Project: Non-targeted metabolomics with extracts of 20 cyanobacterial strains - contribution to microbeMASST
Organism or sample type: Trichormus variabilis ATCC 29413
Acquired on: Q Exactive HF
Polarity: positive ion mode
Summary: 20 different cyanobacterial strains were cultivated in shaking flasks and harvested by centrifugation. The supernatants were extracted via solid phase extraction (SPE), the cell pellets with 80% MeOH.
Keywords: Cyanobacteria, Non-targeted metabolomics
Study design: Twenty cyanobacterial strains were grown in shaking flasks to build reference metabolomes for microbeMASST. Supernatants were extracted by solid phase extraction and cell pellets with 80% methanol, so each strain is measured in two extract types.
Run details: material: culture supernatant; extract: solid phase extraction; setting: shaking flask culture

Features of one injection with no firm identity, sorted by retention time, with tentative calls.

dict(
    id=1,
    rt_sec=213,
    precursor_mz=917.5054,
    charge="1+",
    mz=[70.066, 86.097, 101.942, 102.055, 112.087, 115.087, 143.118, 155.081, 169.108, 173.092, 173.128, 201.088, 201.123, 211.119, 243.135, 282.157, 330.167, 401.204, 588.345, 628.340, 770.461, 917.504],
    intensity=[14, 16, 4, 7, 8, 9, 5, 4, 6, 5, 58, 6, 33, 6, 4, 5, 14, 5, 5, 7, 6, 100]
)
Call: Fragments with one fitting formula: 173.128 C8H17N2O2+, 169.108 C7H13N4O+, 155.081 C7H11N2O2+, 143.118 C7H15N2O+, 115.087 C5H11N2O+, 112.087 C5H10N3+, 102.055 C4H8NO2+, 86.097 C5H12N+, 70.066 C4H8N+. Commonly read as 86.097 (leucine or isoleucine immonium), 70.066 (proline immonium), though other structures fit.

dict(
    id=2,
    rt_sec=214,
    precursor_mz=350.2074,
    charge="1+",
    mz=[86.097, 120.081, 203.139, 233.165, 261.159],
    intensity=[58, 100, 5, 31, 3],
    ann=["C5H12N+", "C8H10N+", "C9H19N2O3+", "C14H21N2O+", ""]
)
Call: [M+H]+ of C18H27N3O4; a weak lead is Phe-Ile-Ala, CCC(C)C(NC(=O)C(N)Cc1ccccc1)C(=O)NC(C)C(=O)O or something close to it.
Ranked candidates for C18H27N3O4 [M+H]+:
  Phe-Ile-Ala, CCC(C)C(NC(=O)C(N)Cc1ccccc1)C(=O)NC(C)C(=O)O (0.07)
  Leu-Phe-Ala, CC(C)CC(N)C(=O)NC(Cc1ccccc1)C(=O)NC(C)C(=O)O (0.06)
  Ile-Phe-Ala, CCC(C)C(N)C(=O)NC(Cc1ccccc1)C(=O)NC(C)C(=O)O (0.04)
  Phe-Ala-Ile, CCC(C)C(NC(=O)C(C)NC(=O)C(N)Cc1ccccc1)C(=O)O (0.03)
  none of these (0.80)

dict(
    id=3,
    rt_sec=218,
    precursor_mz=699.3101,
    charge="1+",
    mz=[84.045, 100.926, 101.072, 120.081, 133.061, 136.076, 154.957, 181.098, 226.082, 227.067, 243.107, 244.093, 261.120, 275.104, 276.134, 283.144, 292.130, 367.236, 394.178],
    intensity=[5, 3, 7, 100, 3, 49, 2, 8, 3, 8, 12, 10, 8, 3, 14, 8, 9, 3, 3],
    ann=["C4H6NO+", "", "C4H9N2O+", "C8H10N+", "", "C8H10NO+", "", "C9H13N2O2+", "", "C9H11N2O5+", "C8H19O8+", "C9H14N3O5+", "C9H17N4O5+", "", "C14H18N3O3+", "C17H19N2O2+", "C14H18N3O4+", "", ""]
)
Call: Tentative composition C32H43N8O10+.
Ranked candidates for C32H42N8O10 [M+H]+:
  CC(NC(=O)C(C)NC(=O)C(Cc1ccc(O)cc1)NC(=O)C(N)CC(N)=O)C(=O)NC(Cc1ccccc1)C(=O)NC(CC(N)=O)C(=O)O (0.05)
  NC(=O)CCC(NC(=O)C(CC(N)=O)NC(=O)C(CCC(N)=O)NC(=O)C(Cc1ccc(O)cc1)NC(=O)C(N)Cc1ccccc1)C(=O)O (in silico) (0.05)
  CC(NC(=O)C(CC(N)=O)NC(=O)C(CCC(N)=O)NC(=O)C(Cc1ccccc1)NC(=O)CNC(=O)C(N)Cc1ccc(O)cc1)C(=O)O (0.05)
  none of these (0.85)

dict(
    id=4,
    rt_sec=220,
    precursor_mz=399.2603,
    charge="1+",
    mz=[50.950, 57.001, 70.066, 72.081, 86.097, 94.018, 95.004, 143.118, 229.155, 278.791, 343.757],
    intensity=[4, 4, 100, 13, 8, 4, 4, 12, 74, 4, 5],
    ann=["", "", "C4H8N+", "C4H10N+", "C5H12N+", "", "", "C7H15N2O+", "C11H21N2O3+", "", ""]
)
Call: [M+H]+ of C19H34N4O5; a weak lead is CCC(C)C(NC(=O)C1CCCN1C(=O)C(NC(=O)C(C)N)C(C)C)C(=O)O or something close to it.
Ranked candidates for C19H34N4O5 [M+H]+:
  CCC(C)C(NC(=O)C1CCCN1C(=O)C(NC(=O)C(C)N)C(C)C)C(=O)O (0.36)
  CC(C)CC(NC(=O)C1CCCN1C(=O)C(NC(=O)C(C)N)C(C)C)C(=O)O (in silico) (0.03)
  none of these (0.61)

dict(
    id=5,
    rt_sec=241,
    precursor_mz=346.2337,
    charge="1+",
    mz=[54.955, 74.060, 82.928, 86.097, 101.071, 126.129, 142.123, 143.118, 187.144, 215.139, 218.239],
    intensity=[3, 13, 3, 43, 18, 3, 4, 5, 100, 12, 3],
    ann=["", "C3H8NO+", "", "C5H12N+", "C4H9N2O+", "", "C8H16NO+", "C7H15N2O+", "C9H19N2O2+", "C10H19N2O3+", ""]
)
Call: [M+H]+ of C16H31N3O5; a weak lead is Thr-Ile-Leu, CCC(C)C(NC(=O)C(N)C(C)O)C(=O)NC(CC(C)C)C(=O)O or something close to it. Likely class: Polypeptides.
Ranked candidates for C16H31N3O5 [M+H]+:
  Thr-Ile-Leu, CCC(C)C(NC(=O)C(N)C(C)O)C(=O)NC(CC(C)C)C(=O)O (0.09)
  Thr-Ile-Ile, CCC(C)C(NC(=O)C(NC(=O)C(N)C(C)O)C(C)CC)C(=O)O (0.05)
  Thr-Leu-Leu, CC(C)CC(NC(=O)C(CC(C)C)NC(=O)C(N)C(C)O)C(=O)O (0.05)
  Thr-Leu-Ile, CCC(C)C(NC(=O)C(CC(C)C)NC(=O)C(N)C(C)O)C(=O)O (0.04)
  none of these (0.77)

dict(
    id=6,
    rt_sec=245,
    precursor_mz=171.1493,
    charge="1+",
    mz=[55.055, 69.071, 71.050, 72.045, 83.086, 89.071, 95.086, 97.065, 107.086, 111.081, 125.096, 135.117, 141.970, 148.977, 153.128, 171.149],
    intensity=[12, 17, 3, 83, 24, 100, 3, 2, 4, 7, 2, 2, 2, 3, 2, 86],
    ann=["C4H7+", "C5H9+", "", "C3H6NO+ (C6H13N lost)", "C6H11+ (C3H8N2O lost)", "C3H9N2O+ (C6H10 lost)", "", "", "", "C7H11O+ (C2H8N2 lost)", "", "", "", "", "", "precursor"]
)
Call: [M+H]+ of C9H18N2O; a weak lead is 3-Cyclohexyl-1,1-dimethylurea, CN(C)C(=O)NC1CCCCC1 or something close to it.
Ranked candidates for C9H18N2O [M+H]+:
  3-Cyclohexyl-1,1-dimethylurea, CN(C)C(=O)NC1CCCCC1 (0.30)
  none of these (0.70)

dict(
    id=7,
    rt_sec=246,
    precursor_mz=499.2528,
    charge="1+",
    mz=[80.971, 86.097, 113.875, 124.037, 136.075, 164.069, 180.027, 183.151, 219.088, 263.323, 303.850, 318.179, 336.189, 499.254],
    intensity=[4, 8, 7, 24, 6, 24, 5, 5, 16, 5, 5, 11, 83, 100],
    ann=["", "C5H12N+", "", "C4H7NNaO2+", "", "C7H11NNaO2+", "C6H7NNaO4+", "", "C10H11N4O2+", "", "", "", "C15H27N3NaO4+", "precursor"]
)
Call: Ion C24H36N4NaO6+, likely [M+Na]+ of C24H36N4O6; structure open. Another ion of the same compound would help confirm this.

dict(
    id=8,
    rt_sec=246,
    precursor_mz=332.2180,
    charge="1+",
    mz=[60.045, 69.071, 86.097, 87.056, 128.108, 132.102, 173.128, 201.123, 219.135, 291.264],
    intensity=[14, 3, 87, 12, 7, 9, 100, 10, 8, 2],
    ann=["C2H6NO+", "", "C5H12N+", "C3H7N2O+", "C7H14NO+", "C6H14NO2+", "C8H17N2O2+", "", "C9H19N2O4+", ""]
)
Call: [M+H]+ of C15H29N3O5; a weak lead is Ser-Ile-Leu, CCC(C)C(NC(=O)C(N)CO)C(=O)NC(CC(C)C)C(=O)O or something close to it.
Ranked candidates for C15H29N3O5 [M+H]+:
  Ser-Ile-Ile, CCC(C)C(NC(=O)C(NC(=O)C(N)CO)C(C)CC)C(=O)O (0.16)
  Ser-Ile-Leu, CCC(C)C(NC(=O)C(N)CO)C(=O)NC(CC(C)C)C(=O)O (0.10)
  Ser-Leu-Leu, CC(C)CC(NC(=O)C(CC(C)C)NC(=O)C(N)CO)C(=O)O (0.04)
  Ser-Leu-Ile, CCC(C)C(NC(=O)C(CC(C)C)NC(=O)C(N)CO)C(=O)O (0.04)
  none of these (0.66)

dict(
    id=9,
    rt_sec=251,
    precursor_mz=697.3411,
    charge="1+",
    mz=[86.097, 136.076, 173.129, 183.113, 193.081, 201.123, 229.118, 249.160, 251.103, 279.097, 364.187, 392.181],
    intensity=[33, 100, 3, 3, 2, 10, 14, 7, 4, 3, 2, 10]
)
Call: Fragments with one fitting formula: 136.076 C8H10NO+, 86.097 C5H12N+. Commonly read as 136.076 (tyrosine immonium), 86.097 (leucine or isoleucine immonium), though other structures fit.

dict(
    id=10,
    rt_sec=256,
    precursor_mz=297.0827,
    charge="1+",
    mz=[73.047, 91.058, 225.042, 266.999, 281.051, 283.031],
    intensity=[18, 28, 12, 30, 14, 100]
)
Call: Probably not a sample metabolite as such: iron adduct ion, FeC10H25O4S+.

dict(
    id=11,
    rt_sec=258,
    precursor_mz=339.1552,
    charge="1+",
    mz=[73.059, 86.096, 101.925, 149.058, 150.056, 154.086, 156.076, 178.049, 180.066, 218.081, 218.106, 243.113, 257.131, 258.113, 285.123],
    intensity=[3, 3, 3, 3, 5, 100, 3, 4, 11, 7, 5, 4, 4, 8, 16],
    ann=["", "", "", "", "C8H8NO2+", "C8H12NO2+", "", "", "C9H10NO3+", "C12H12NO3+", "", "", "", "C15H16NO3+ (CH7NO3 lost)", "C16H17N2O3+ (3 H2O lost)"]
)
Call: Tentative composition C16H23N2O6+.

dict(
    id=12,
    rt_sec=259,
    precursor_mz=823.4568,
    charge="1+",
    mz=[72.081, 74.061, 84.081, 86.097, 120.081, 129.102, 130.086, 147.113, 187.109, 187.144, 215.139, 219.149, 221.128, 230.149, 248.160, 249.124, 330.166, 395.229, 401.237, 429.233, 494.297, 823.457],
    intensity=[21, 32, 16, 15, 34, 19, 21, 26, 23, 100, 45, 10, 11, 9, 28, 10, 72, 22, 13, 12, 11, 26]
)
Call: Fragments with one fitting formula: 130.086 C6H12NO2+, 120.081 C8H10N+, 86.097 C5H12N+, 84.081 C5H10N+, 74.061 C3H8NO+, 72.081 C4H10N+. Commonly read as 120.081 (phenylalanine immonium), 84.081 (lysine or pipecolate immonium), though other structures fit.

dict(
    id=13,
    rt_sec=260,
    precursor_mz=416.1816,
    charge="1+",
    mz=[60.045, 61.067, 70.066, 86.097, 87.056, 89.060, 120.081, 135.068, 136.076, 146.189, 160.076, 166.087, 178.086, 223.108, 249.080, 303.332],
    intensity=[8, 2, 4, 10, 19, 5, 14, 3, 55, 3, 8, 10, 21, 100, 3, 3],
    ann=["C2H6NO+", "", "C4H8N+", "C5H12N+", "C3H7N2O+", "", "C8H10N+", "", "C8H10NO+", "", "C10H10NO+", "C9H12NO2+", "C10H12NO2+", "C11H15N2O3+", "", ""]
)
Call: [M+H]+ of C21H25N3O6; probably Ser-Tyr-Phe, NC(CO)C(=O)NC(Cc1ccc(O)cc1)C(=O)NC(Cc1ccccc1)C(=O)O or a near isomer.
Ranked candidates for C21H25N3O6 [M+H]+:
  Ser-Tyr-Phe, NC(CO)C(=O)NC(Cc1ccc(O)cc1)C(=O)NC(Cc1ccccc1)C(=O)O (0.72)
  Ser-Phe-Tyr, NC(CO)C(=O)NC(Cc1ccccc1)C(=O)NC(Cc1ccc(O)cc1)C(=O)O (0.03)
  none of these (0.25)

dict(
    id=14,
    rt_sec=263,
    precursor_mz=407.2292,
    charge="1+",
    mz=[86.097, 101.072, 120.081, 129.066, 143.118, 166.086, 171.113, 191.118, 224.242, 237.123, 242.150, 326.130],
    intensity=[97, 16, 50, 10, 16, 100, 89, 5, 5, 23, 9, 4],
    ann=["C5H12N+", "C4H9N2O+", "C8H10N+", "C5H9N2O2+", "C7H15N2O+", "C9H12NO2+", "C8H15N2O2+", "C11H15N2O+", "", "", "C11H20N3O3+", ""]
)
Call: Ion C20H31N4O5+, likely [M+H]+ of C20H30N4O5; structure open. A better scan would help confirm this.

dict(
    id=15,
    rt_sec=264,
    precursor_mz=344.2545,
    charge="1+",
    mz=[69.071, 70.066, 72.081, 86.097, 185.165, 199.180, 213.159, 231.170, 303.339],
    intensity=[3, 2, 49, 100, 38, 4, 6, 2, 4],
    ann=["", "", "C4H10N+", "C5H12N+", "C10H21N2O+", "", "C11H21N2O2+", "", ""]
)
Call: [M+H]+ of C17H33N3O4; a weak lead is Val-Leu-Ile, CCC(C)C(NC(=O)C(CC(C)C)NC(=O)C(N)C(C)C)C(=O)O or something close to it.
Ranked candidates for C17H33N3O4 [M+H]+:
  Val-Ile-Ile, CCC(C)C(NC(=O)C(NC(=O)C(N)C(C)C)C(C)CC)C(=O)O (0.06)
  Val-Ile-Leu, CCC(C)C(NC(=O)C(N)C(C)C)C(=O)NC(CC(C)C)C(=O)O (0.04)
  Val-Leu-Ile, CCC(C)C(NC(=O)C(CC(C)C)NC(=O)C(N)C(C)C)C(=O)O (0.03)
  none of these (0.87)

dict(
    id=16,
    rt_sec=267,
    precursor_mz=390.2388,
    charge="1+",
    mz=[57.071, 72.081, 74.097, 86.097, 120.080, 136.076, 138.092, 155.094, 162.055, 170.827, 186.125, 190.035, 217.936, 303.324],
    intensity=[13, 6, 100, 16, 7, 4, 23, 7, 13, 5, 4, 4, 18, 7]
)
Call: Ranked ion formulas (unconfirmed): C21H32N3O4+, score 0.73. The first would be C21H31N3O4 as [M+H]+. Under C21H32N3O4+: main product ions: 162.055 C9H8NO2+, 138.092 C8H12NO+, 136.076 C8H10NO+, 120.080 C8H10N+, 86.097 C5H12N+, 74.097 C4H12N+, 72.081 C4H10N+, 57.071 C4H9+.

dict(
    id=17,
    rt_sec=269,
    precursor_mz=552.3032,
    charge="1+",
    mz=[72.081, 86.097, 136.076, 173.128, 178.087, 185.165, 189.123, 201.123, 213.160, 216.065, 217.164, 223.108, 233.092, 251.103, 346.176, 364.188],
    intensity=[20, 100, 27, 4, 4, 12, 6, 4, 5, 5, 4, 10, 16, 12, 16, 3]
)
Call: Fragments with one fitting formula: 136.076 C8H10NO+, 86.097 C5H12N+, 72.081 C4H10N+. Commonly read as 136.076 (tyrosine immonium), 86.097 (leucine or isoleucine immonium), though other structures fit.

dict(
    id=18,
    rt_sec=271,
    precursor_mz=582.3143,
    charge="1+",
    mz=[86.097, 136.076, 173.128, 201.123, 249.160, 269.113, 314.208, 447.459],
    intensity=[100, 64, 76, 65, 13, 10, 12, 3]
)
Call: Fragments with one fitting formula: 173.128 C8H17N2O2+, 136.076 C8H10NO+, 86.097 C5H12N+. Commonly read as 136.076 (tyrosine immonium), 86.097 (leucine or isoleucine immonium), though other structures fit.

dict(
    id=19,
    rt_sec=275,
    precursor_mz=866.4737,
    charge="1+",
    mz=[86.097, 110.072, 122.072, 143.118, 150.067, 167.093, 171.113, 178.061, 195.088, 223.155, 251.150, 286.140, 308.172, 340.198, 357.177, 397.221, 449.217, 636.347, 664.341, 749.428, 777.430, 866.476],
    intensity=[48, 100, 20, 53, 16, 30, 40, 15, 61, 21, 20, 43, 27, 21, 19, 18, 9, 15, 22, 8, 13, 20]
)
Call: Fragments with one fitting formula: 171.113 C8H15N2O2+, 167.093 C7H11N4O+, 143.118 C7H15N2O+, 122.072 C6H8N3+, 110.072 C5H8N3+, 86.097 C5H12N+. Commonly read as 110.072 (histidine immonium), 86.097 (leucine or isoleucine immonium), though other structures fit.

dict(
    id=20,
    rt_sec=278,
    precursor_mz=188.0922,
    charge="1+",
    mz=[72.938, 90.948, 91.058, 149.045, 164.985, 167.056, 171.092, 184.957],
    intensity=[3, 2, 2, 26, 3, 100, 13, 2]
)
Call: Likely siloxane background ion.

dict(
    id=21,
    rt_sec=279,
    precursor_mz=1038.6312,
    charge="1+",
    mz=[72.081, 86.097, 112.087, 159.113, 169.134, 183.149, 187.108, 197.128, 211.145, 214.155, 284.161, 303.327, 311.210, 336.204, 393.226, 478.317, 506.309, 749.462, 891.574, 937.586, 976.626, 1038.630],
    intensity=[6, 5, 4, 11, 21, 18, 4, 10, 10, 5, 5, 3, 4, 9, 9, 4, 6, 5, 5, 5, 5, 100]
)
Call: Fragments with one fitting formula: 169.134 C9H17N2O+, 159.113 C7H15N2O2+, 112.087 C5H10N3+, 86.097 C5H12N+, 72.081 C4H10N+. Commonly read as 86.097 (leucine or isoleucine immonium), though other structures fit.

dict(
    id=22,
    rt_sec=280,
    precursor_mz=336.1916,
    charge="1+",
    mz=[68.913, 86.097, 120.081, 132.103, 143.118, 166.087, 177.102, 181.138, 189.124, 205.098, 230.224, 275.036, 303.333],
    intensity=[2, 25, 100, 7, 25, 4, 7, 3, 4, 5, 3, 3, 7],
    ann=["", "C5H12N+", "C8H10N+", "C6H14NO2+", "C7H15N2O+", "", "C10H13N2O+", "", "", "C11H13N2O2+", "", "", ""]
)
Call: [M+H]+ of C17H25N3O4; a weak lead is Gly-Leu-Phe, CC(C)CC(NC(=O)CN)C(=O)NC(Cc1ccccc1)C(=O)O or something close to it.
Ranked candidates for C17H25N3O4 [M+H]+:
  Gly-Leu-Phe, CC(C)CC(NC(=O)CN)C(=O)NC(Cc1ccccc1)C(=O)O (0.29)
  Gly-Phe-Leu, CC(C)CC(NC(=O)C(Cc1ccccc1)NC(=O)CN)C(=O)O (0.05)
  Gly-Phe-Ile, CCC(C)C(NC(=O)C(Cc1ccccc1)NC(=O)CN)C(=O)O (0.05)
  Gly-Ile-Phe, CCC(C)C(NC(=O)CN)C(=O)NC(Cc1ccccc1)C(=O)O (0.05)
  none of these (0.56)
